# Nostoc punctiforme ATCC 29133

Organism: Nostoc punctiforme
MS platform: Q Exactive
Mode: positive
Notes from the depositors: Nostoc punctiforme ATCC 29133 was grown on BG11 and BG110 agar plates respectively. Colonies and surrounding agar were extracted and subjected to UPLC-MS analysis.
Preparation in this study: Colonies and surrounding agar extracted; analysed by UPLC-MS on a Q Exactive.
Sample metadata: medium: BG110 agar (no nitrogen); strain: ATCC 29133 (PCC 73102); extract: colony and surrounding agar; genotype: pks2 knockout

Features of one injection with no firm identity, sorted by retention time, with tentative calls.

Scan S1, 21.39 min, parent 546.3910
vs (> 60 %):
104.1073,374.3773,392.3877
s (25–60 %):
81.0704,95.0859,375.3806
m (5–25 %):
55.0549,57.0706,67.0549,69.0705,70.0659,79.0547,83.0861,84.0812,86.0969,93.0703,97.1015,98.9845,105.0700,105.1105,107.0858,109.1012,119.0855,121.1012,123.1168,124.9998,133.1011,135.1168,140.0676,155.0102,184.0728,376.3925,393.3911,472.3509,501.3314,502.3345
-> Fragments with one fitting formula: 135.1168 C10H15+, 133.1011 C10H13+, 123.1168 C9H15+, 121.1012 C9H13+, 119.0855 C9H11+, 109.1012 C8H13+, 107.0858 C8H11+, 105.0700 C8H9+, 104.1073 C5H14NO+, 97.1015 C7H13+, 95.0859 C7H11+, 93.0703 C7H9+, 86.0969 C5H12N+, 84.0812 C5H10N+, 83.0861 C6H11+, 81.0704 C6H9+, 79.0547 C6H7+, 70.0659 C4H8N+, 69.0705 C5H9+, 67.0549 C5H7+, 57.0706 C4H9+, 55.0549 C4H7+. Formula: undetermined. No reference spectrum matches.

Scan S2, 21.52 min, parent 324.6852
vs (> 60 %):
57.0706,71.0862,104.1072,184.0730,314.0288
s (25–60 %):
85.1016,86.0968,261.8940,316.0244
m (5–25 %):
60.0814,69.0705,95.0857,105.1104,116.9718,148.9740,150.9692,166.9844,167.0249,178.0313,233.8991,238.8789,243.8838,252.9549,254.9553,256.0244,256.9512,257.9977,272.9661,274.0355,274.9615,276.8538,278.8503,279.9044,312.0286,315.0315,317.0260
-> Fragments with one fitting formula: 104.1072 C5H14NO+, 95.0857 C7H11+, 86.0968 C5H12N+, 85.1016 C6H13+, 71.0862 C5H11+, 69.0705 C5H9+, 60.0814 C3H10N+, 57.0706 C4H9+. Formula: undetermined. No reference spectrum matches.

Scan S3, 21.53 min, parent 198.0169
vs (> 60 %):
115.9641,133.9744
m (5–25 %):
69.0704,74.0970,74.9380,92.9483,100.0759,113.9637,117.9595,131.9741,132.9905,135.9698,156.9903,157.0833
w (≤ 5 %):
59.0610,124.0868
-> Reads as inorganic or metal-containing ion. A better scan would help confirm this. Estimated probability 0.78.

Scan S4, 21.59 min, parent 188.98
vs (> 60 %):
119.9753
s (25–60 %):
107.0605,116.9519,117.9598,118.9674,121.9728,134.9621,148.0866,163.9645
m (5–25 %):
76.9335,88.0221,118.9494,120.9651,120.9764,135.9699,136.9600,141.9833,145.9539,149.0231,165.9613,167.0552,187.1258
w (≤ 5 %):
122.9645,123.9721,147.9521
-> Reads as inorganic or metal-containing ion. Estimated probability 0.80.

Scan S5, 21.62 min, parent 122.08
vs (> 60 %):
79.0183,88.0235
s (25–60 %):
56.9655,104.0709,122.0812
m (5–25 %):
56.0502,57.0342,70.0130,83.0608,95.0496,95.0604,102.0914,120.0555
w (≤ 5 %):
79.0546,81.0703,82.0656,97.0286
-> Fragments with one fitting formula: 104.0709 C4H10NO2+. Formula: undetermined. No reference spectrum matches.

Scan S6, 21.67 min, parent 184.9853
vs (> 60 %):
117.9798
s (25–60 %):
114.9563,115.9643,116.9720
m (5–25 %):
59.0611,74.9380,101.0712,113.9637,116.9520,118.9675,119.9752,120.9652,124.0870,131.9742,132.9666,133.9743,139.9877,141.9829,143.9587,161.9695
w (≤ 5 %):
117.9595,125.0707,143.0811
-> Reads as inorganic or metal-containing ion. Estimated probability 0.80.

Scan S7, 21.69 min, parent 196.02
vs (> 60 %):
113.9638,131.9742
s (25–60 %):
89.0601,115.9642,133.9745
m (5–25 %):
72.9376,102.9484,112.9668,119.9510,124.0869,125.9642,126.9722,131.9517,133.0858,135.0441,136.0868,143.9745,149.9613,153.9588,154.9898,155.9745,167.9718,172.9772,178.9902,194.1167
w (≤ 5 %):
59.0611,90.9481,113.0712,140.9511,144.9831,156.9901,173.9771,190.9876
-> Reads as inorganic or metal-containing ion. Estimated probability 0.80.

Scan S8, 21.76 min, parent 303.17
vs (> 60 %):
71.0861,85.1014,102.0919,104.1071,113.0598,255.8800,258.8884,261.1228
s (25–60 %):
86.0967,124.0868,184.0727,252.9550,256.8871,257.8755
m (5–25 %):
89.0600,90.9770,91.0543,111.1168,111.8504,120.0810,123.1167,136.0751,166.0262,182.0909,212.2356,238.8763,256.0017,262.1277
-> Fragments with one fitting formula: 124.0868 C6H10N3+, 123.1167 C9H15+, 120.0810 C8H10N+, 113.0598 C6H9O2+, 111.1168 C8H15+, 104.1071 C5H14NO+, 102.0919 C5H12NO+, 91.0543 C7H7+, 89.0600 C4H9O2+, 86.0967 C5H12N+, 85.1014 C6H13+, 71.0861 C5H11+. Formula: undetermined. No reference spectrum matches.
